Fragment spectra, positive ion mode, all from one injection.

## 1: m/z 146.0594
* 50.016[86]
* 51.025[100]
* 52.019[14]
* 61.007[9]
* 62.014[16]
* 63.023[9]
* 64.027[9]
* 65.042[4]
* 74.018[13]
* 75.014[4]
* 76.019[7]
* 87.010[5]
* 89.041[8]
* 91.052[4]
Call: Composition C9H8NO+; not identified further. Observed at 1.4 min.

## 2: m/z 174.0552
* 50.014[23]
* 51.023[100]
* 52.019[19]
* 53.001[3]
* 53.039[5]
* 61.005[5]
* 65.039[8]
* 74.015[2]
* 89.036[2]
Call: Tentative composition C10H8NO2+. A better scan would help confirm this. Observed at 1.5 min.
Assigned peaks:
- 51.023: C4H3+
- 52.019: C3H2N+
- 53.039: C4H5+
- 65.039: C5H5+

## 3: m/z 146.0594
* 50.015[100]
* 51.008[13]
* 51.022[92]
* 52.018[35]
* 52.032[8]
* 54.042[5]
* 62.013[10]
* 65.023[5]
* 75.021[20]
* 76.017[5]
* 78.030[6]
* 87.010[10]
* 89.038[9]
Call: Composition C9H8NO+; not identified further. A better scan would help confirm this. Observed at 1.5 min.
Assigned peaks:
- 51.022: C4H3+ loss of C5H5NO
- 52.018: C3H2N+ loss of C6H6O
- 89.038: C7H5+ loss of C2H3NO

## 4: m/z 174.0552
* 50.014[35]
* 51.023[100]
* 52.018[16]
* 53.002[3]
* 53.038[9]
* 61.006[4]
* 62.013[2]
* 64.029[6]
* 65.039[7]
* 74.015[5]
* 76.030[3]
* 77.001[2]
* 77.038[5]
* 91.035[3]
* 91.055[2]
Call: Tentative composition C10H8NO2+. A better scan would help confirm this. Observed at 1.5 min.
Assigned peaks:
- 51.023: C4H3+
- 52.018: C3H2N+
- 53.038: C4H5+
- 65.039: C5H5+
- 77.038: C6H5+ loss of C4H3NO2
Candidates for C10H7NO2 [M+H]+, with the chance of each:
- 0.11 4-quinolinecarboxylic acid, O=C(O)c1ccnc2ccccc12
- 0.06 quinolin-1-ium-1-carboxylic acid, O=C([O-])[n+]1cccc2ccccc21
- 0.04 O=c1oc2cccc3c2n1CC=C3
- 0.79 none of these

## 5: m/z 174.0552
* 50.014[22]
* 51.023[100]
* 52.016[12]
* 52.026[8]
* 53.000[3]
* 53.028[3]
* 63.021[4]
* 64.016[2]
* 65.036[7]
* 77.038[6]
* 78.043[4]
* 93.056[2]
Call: Tentative composition C10H8NO2+. A better scan would help confirm this. Observed at 1.5 min.
Assigned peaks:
- 51.023: C4H3+
- 63.021: C5H3+
- 77.038: C6H5+ loss of C4H3NO2

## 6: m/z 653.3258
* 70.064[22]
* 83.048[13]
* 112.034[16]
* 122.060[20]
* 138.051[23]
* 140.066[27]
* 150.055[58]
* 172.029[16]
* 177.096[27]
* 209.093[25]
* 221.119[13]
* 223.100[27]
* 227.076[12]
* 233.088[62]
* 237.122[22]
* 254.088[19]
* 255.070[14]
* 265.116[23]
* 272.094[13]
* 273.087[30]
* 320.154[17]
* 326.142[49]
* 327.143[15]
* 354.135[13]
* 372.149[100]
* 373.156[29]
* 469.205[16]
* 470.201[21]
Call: [M+Na]+ of C31H46N6O8; a weak lead is Cc1ccc(C(=O)NC2C(=O)NC(C(C)C)C(=O)N3CCCC3C(=O)N(C)CC(=O)N(C)C(C(C)C)C(=O)OC2C)c(N)c1O or something close to it. A better scan would help confirm this. Observed at 1.5 min.
Assigned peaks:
- 70.064: C4H8N+
- 122.060: C7H8NO+
- 150.055: C8H8NO2+
- 177.096: C5H13N4O3+
Candidates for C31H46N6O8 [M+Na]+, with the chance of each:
- 0.65 Cc1ccc(C(=O)NC2C(=O)NC(C(C)C)C(=O)N3CCCC3C(=O)N(C)CC(=O)N(C)C(C(C)C)C(=O)OC2C)c(N)c1O
- 0.35 none of these

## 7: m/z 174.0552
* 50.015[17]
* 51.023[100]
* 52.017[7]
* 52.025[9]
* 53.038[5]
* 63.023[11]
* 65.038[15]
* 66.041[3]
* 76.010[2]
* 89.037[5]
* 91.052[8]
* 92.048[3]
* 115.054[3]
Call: Tentative composition C10H8NO2+. A better scan would help confirm this. Observed at 1.5 min.
Assigned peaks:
- 51.023: C4H3+
- 52.017: C3H2N+
- 53.038: C4H5+
- 63.023: C5H3+
- 65.038: C5H5+

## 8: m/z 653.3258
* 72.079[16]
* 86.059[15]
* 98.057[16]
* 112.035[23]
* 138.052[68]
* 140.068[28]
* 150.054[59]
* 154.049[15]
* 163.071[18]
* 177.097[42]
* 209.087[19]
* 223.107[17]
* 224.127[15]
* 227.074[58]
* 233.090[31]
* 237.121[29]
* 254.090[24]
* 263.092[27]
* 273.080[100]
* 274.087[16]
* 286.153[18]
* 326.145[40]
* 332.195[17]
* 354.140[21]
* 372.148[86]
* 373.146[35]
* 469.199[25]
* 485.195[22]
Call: [M+Na]+ of C31H46N6O8; a weak lead is Cc1ccc(C(=O)NC2C(=O)NC(C(C)C)C(=O)N3CCCC3C(=O)N(C)CC(=O)N(C)C(C(C)C)C(=O)OC2C)c(N)c1O or something close to it. A better scan would help confirm this. Observed at 1.5 min.
Assigned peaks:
- 72.079: C4H10N+
- 98.057: C3H9NNaO+
- 154.049: C7H8NO3+
- 177.097: C5H13N4O3+
- 224.127: C12H18NO3+
Candidates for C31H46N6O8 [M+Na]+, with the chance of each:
- 0.65 Cc1ccc(C(=O)NC2C(=O)NC(C(C)C)C(=O)N3CCCC3C(=O)N(C)CC(=O)N(C)C(C(C)C)C(=O)OC2C)c(N)c1O
- 0.35 none of these

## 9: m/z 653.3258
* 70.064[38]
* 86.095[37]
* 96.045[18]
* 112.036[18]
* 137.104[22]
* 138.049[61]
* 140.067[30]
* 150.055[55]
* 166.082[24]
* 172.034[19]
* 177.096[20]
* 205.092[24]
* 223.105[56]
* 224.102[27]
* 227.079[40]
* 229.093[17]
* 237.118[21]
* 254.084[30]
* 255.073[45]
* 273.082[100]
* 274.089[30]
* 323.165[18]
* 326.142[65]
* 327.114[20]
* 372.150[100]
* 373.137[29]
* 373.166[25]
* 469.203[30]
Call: [M+Na]+ of C31H46N6O8; a weak lead is Cc1ccc(C(=O)NC2C(=O)NC(C(C)C)C(=O)N3CCCC3C(=O)N(C)CC(=O)N(C)C(C(C)C)C(=O)OC2C)c(N)c1O or something close to it. A better scan would help confirm this. Observed at 1.5 min.
Assigned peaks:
- 70.064: C4H8N+
- 86.095: C5H12N+
- 96.045: C5H6NO+
- 112.036: C3H7NNaO2+
- 150.055: C8H8NO2+
- 172.034: C5H6N3O4+
Candidates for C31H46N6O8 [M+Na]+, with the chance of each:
- 0.65 Cc1ccc(C(=O)NC2C(=O)NC(C(C)C)C(=O)N3CCCC3C(=O)N(C)CC(=O)N(C)C(C(C)C)C(=O)OC2C)c(N)c1O
- 0.35 none of these

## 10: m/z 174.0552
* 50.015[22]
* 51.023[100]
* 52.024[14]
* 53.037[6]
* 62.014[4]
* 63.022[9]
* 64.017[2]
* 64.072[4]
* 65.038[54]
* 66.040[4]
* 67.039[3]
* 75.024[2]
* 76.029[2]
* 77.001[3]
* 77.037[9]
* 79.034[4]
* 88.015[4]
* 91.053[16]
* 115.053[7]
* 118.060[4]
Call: Tentative composition C10H8NO2+. A better scan would help confirm this. Observed at 1.5 min.
Assigned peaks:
- 51.023: C4H3+
- 53.037: C4H5+
- 63.022: C5H3+
- 65.038: C5H5+
- 77.037: C6H5+ loss of C4H3NO2
- 91.053: C7H7+ loss of C3HNO2
- 115.053: C9H7+ loss of CHNO2

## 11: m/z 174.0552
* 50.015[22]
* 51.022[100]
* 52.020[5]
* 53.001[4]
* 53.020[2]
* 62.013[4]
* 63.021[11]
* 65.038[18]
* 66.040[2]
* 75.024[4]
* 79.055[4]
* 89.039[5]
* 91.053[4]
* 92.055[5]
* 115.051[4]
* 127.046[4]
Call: Tentative composition C10H8NO2+. A better scan would help confirm this. Observed at 1.5 min.
Assigned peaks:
- 51.022: C4H3+
- 65.038: C5H5+
- 89.039: C7H5+ loss of C3H3NO2

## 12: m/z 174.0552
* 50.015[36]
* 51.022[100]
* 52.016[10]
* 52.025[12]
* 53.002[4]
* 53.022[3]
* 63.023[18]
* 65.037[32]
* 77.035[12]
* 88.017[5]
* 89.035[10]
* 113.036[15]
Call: Tentative composition C10H8NO2+. A better scan would help confirm this. Observed at 1.5 min.
Assigned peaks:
- 51.022: C4H3+
- 53.002: C3HO+
- 63.023: C5H3+
- 65.037: C5H5+

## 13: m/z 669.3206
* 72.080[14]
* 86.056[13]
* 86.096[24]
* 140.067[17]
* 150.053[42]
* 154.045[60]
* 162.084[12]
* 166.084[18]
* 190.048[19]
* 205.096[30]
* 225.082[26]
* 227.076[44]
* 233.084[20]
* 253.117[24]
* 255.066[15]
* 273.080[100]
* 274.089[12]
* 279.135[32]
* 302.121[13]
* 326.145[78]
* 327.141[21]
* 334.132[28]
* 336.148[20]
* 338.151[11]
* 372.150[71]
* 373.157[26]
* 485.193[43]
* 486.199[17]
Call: Low-mass fragments fit 86.096 C5H12N+, 72.080 C4H10N+. Observed at 1.5 min.

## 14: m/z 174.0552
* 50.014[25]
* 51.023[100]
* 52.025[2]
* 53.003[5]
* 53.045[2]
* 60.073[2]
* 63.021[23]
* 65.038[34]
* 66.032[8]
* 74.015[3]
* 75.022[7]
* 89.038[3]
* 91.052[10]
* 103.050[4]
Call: Tentative composition C10H8NO2+. A better scan would help confirm this. Observed at 1.5 min.
Assigned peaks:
- 51.023: C4H3+
- 53.003: C3HO+
- 65.038: C5H5+
- 66.032: C4H4N+

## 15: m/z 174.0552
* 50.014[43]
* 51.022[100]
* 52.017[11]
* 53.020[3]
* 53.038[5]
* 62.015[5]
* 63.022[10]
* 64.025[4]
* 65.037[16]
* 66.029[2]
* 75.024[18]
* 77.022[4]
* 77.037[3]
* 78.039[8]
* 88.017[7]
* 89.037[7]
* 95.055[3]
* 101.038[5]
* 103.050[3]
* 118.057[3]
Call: Tentative composition C10H8NO2+. A better scan would help confirm this. Observed at 1.5 min.
Assigned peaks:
- 51.022: C4H3+
- 53.038: C4H5+
- 63.022: C5H3+
- 65.037: C5H5+
- 89.037: C7H5+ loss of C3H3NO2
- 101.038: C8H5+ loss of C2H3NO2

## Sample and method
Species: Antarctic bacteria
Instrument: Agilent QTOF
Study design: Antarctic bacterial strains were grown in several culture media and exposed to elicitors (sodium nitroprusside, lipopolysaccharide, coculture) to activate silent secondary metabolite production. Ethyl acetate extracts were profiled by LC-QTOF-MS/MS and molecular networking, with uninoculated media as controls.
Medium: YES
Treatment: lipopolysaccharide (LPS)
Title: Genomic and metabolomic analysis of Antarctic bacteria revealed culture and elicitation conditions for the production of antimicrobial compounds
